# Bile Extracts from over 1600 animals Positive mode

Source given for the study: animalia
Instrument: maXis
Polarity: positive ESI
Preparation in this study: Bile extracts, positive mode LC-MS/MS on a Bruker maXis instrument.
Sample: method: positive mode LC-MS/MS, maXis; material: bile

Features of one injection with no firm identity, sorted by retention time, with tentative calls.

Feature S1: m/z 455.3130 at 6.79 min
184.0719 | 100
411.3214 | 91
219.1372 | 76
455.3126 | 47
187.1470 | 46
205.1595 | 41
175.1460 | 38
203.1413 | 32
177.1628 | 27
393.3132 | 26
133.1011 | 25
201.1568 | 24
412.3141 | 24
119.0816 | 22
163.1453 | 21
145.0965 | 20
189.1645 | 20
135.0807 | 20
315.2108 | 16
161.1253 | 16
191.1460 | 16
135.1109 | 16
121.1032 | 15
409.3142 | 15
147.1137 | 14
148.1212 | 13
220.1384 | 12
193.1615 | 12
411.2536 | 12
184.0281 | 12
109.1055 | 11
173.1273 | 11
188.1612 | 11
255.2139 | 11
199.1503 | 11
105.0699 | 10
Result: Losses from the precursor: CO2 to 411.3214. Fragments with one fitting formula: 135.1109 C5H15N2O2+, 133.1011 C10H13+, 105.0699 C8H9+.

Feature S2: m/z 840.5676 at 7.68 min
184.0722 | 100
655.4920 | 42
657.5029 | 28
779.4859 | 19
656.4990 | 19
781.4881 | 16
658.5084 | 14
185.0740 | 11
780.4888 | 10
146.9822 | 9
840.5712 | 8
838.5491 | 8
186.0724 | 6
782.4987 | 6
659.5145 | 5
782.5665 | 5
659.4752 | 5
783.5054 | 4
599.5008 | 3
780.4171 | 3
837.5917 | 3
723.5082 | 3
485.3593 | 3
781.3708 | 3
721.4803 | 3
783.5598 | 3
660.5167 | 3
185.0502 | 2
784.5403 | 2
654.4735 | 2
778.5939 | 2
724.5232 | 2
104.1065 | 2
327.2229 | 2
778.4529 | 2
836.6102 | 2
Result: Tentative composition C44H84NNaO10P+. Another ion of the same compound would help confirm this.
Annotated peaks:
  186.0724 = C6H13NNaO4+
  782.4987 = C40H74NNaO10P+ loss of C4H10
  783.5054 = C41H77NaO10P+ loss of C3H7N
  840.5712 = precursor

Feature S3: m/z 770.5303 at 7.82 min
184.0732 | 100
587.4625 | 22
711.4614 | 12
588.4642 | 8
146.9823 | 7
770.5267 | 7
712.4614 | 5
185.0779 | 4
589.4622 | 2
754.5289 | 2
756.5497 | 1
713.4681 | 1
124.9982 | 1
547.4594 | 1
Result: Tentative composition C40H78NNaO9P+. Another ion of the same compound would help confirm this.
Annotated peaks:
  711.4614 = C37H69NaO9P+ loss of C3H9N
  770.5267 = precursor
